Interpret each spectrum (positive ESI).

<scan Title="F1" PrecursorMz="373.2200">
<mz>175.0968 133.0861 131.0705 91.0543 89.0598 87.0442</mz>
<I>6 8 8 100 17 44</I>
<ann>"C8H15O4+" "C6H13O3+" "C6H11O3+" "C7H7+" "C4H9O2+" "C4H7O2+"</ann>
</scan>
[M+H]+ of C19H32O7; best candidate, uncertain: OCCOCCOCCOCCOCCOCCOCc1ccccc1. tR 6.5 min.
Chance of each structure for C19H32O7 [M+H]+: OCCOCCOCCOCCOCCOCCOCc1ccccc1 64%; none of these 36%

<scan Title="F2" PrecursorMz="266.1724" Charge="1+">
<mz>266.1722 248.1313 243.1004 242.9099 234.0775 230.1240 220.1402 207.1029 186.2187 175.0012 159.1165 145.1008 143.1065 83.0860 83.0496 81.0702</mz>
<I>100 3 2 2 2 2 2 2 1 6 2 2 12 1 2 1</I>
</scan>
By mass alone: 83.0860 C6H11+, 83.0496 C5H7O+, 81.0702 C6H9+. tR 6.6 min.

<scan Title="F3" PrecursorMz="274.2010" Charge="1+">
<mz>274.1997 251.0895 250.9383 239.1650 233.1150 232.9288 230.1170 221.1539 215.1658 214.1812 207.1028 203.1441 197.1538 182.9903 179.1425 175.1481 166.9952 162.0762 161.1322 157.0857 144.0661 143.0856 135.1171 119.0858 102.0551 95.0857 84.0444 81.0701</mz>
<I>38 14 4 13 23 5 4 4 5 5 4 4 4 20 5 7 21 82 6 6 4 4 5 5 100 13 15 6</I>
<ann>"precursor" "" "" "C14H23O3+ (H2O + NH3 lost)" "" "" "" "" "" "C12H24NO2+ (C2H4O2 lost)" "" "C14H19O+ (H9NO3 lost)" "C12H21O2+ (C2H7NO2 lost)" "" "C12H19O+ (C2H9NO3 lost)" "C13H19+ (CH9NO4 lost)" "" "C6H12NO4+" "C12H17+" "C8H13O3+" "" "" "C10H15+" "C9H11+" "C4H8NO2+" "C7H11+" "C4H6NO+" "C6H9+"</ann>
</scan>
C14H28NO4+; most likely C14H27NO4 as [M+H]+. No structure assigned. Likely class: Carboxylic acids and derivatives. tR 7.0 min.

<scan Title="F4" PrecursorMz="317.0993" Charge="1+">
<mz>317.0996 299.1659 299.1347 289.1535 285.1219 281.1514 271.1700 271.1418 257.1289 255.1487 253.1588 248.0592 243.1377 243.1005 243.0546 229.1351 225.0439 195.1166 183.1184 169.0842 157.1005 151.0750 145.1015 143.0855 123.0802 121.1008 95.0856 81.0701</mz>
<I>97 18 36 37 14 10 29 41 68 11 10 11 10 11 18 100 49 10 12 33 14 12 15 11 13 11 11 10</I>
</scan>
By mass alone: 145.1015 C11H13+, 143.0855 C11H11+, 121.1008 C9H13+, 95.0856 C7H11+, 81.0701 C6H9+. tR 7.3 min.

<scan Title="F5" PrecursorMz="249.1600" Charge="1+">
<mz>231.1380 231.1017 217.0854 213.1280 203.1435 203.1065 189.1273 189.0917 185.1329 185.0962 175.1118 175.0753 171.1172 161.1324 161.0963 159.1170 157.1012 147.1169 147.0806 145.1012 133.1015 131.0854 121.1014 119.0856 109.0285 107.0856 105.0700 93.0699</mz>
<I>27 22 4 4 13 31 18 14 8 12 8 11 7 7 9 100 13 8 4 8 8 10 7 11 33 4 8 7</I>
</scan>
Ranked ion formulas (unconfirmed): C14H21N2O2+ (score 0.42, explains 88%). By mass alone: 171.1172 C13H15+, 161.1324 C12H17+, 159.1170 C12H15+, 157.1012 C12H13+, 147.1169 C11H15+, 145.1012 C11H13+, 133.1015 C10H13+, 131.0854 C10H11+, 121.1014 C9H13+, 119.0856 C9H11+, 109.0285 C6H5O2+, 105.0700 C8H9+, 93.0699 C7H9+. tR 7.4 min.

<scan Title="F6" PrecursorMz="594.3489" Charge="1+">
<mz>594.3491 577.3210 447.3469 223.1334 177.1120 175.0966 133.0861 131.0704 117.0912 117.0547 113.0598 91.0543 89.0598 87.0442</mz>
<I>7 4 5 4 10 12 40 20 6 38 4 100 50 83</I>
<ann>"precursor" "" "" "" "C8H17O4+" "C8H15O4+" "C6H13O3+" "C6H11O3+" "C6H13O2+" "C5H9O3+" "" "C7H7+" "C4H9O2+" "C4H7O2+"</ann>
</scan>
C28H52NO12+; most likely C28H48O12 as [M+NH4]+. No structure assigned. tR 7.5 min.
Chance of each structure for C28H48O12 [M+NH4]+: O=C(O)CCOCCOCCOCCOCCOCCOCCOCCOCCOCCOCc1ccccc1 19%; O=C(CCOCCOCCOCCOCCOCCOCCOCCOCCOCCO)OCc1ccccc1 15%; COC(=O)COCCOCCOCCOCCOCCOCCOCCOCCOCCOCc1ccccc1 4%; COC(=O)CCOCCOCCOCCOCCOCCOCCOCCOCC(O)COCc1ccccc1 (in silico) 3%; none of these 59%

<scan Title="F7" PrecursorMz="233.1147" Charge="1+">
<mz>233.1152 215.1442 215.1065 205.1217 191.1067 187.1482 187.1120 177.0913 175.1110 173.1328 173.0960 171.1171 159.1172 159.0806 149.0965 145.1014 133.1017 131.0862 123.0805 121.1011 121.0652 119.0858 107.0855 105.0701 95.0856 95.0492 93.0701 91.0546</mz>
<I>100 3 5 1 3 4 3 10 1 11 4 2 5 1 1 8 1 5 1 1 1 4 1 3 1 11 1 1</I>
<ann>"precursor" "" "" "" "C12H15O2+ (H3NaO lost)" "" "" "C11H13O2+ (CH5NaO lost)" "C12H15O+ (H3NaO2 lost)" "" "C12H13O+ (H5NaO2 lost)" "" "C12H15+ (H3NaO3 lost)" "C11H11O+ (CH7NaO2 lost)" "C10H13O+ (C2H5NaO2 lost)" "C11H13+ (CH5NaO3 lost)" "C10H13+" "C10H11+" "C8H11O+" "C9H13+" "C8H9O+" "C9H11+" "C8H11+" "C8H9+" "C7H11+" "C6H7O+" "C7H9+" "C7H7+"</ann>
</scan>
C12H18NaO3+; most likely C12H18O3 as [M+Na]+. No structure assigned. This scan alone may not settle the call. tR 7.6 min.

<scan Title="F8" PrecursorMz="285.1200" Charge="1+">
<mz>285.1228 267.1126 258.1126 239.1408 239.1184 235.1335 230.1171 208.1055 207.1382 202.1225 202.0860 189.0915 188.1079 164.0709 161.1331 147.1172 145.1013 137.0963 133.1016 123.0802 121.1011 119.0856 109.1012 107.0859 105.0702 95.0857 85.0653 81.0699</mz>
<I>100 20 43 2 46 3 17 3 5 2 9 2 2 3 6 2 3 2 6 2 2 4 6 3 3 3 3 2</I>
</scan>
By mass alone: 161.1331 C12H17+, 145.1013 C11H13+, 133.1016 C10H13+, 119.0856 C9H11+, 109.1012 C8H13+, 107.0859 C8H11+, 105.0702 C8H9+, 95.0857 C7H11+, 85.0653 C5H9O+, 81.0699 C6H9+. tR 7.7 min.

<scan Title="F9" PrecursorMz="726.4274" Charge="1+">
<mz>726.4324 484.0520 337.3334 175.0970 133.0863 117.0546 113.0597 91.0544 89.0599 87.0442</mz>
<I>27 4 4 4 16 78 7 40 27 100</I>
<ann>"precursor" "" "" "C8H15O4+" "C6H13O3+" "C5H9O3+" "C6H9O2+" "C7H7+" "C4H9O2+" "C4H7O2+"</ann>
</scan>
Ion formula probably C32H65NNaO15+. This ion alone may not settle the call. tR 8.1 min.

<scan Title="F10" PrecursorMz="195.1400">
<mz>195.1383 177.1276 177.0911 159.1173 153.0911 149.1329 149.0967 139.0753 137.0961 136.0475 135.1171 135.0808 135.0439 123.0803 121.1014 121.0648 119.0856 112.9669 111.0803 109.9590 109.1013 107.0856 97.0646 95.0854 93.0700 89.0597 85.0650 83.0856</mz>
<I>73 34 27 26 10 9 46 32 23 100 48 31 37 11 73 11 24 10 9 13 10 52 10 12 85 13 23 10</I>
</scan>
By mass alone: 149.1329 C11H17+, 149.0967 C10H13O+, 137.0961 C9H13O+, 135.1171 C10H15+, 135.0808 C9H11O+, 121.1014 C9H13+, 119.0856 C9H11+, 109.1013 C8H13+, 107.0856 C8H11+, 93.0700 C7H9+, 85.0650 C5H9O+, 83.0856 C6H11+. tR 8.2 min.

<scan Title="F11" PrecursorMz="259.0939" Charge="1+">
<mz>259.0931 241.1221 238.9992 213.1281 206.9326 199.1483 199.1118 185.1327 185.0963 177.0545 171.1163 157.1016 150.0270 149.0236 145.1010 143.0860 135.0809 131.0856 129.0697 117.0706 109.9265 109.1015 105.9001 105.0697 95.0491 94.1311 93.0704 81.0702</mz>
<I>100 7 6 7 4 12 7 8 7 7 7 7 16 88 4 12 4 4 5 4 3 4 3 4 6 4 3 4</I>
<ann>"precursor" "" "" "" "" "" "" "" "C13H13O+ (H3NaO3 lost)" "C10H9O3+ (C3H7NaO lost)" "" "C12H13+" "" "C8H5O3+" "C11H13+" "C11H11+" "C9H11O+" "C10H11+" "C10H9+" "C9H9+" "" "C8H13+" "" "C8H9+" "C6H7O+" "" "" "C6H9+"</ann>
</scan>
C13H16NaO4+; most likely C13H16O4 as [M+Na]+. No structure assigned. This ion alone may not settle the call. tR 8.9 min.

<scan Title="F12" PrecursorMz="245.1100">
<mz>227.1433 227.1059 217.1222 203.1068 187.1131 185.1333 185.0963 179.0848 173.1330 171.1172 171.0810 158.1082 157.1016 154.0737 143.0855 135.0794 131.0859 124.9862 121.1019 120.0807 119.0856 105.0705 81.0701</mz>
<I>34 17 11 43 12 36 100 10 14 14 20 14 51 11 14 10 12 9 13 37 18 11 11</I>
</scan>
By mass alone: 171.1172 C13H15+, 157.1016 C12H13+, 143.0855 C11H11+, 131.0859 C10H11+, 120.0807 C8H10N+, 119.0856 C9H11+, 105.0705 C8H9+, 81.0701 C6H9+. Commonly read as 120.0807 (phenylalanine immonium), though other structures fit. tR 9.0 min.

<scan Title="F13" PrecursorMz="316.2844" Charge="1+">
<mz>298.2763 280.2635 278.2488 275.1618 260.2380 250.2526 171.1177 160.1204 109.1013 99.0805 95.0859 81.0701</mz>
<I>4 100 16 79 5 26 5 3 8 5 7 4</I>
<ann>"" "C18H34NO+ (2 H2O lost)" "" "" "" "C17H32N+ (CH6O3 lost)" "" "" "C8H13+" "C6H11O+" "C7H11+" "C6H9+"</ann>
</scan>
C18H38NO3+; most likely C18H37NO3 as [M+H]+. No structure assigned. tR 9.1 min.

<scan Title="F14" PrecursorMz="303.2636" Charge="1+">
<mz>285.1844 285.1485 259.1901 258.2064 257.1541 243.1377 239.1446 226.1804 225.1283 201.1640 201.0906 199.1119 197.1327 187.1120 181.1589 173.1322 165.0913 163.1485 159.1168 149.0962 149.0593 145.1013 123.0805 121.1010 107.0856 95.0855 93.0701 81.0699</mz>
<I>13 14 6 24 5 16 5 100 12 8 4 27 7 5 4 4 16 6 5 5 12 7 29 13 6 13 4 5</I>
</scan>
Ranked ion formulas (unconfirmed): C16H35N2O3+ (score 0.09, explains 60%). Precursor loses C2H7N to 258.2064. By mass alone: 95.0855 C7H11+. tR 9.1 min.

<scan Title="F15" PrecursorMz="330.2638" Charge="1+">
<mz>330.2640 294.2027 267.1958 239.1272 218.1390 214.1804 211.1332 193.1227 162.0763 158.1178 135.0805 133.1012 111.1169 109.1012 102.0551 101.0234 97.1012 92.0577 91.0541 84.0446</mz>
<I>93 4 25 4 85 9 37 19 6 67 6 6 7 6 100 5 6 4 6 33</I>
<ann>"precursor" "" "C16H27O3+ (C2H9NO lost)" "" "C10H20NO4+" "C12H24NO2+" "" "" "C6H12NO4+" "C8H16NO2+" "C9H11O+" "C10H13+" "C8H15+" "C8H13+" "C4H8NO2+" "C4H5O3+" "C7H13+" "" "C7H7+" "C4H6NO+"</ann>
</scan>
C18H36NO4+; most likely C18H35NO4 as [M+H]+. No structure assigned. tR 9.3 min.

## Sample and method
Sample origin: Pseudo-nitzschia delicatissima
Instrument: Q-Exactive
Extract: filtered (DOM)
Material: culture dissolved organic matter
Project: Pseudonitzschia Metabolomes
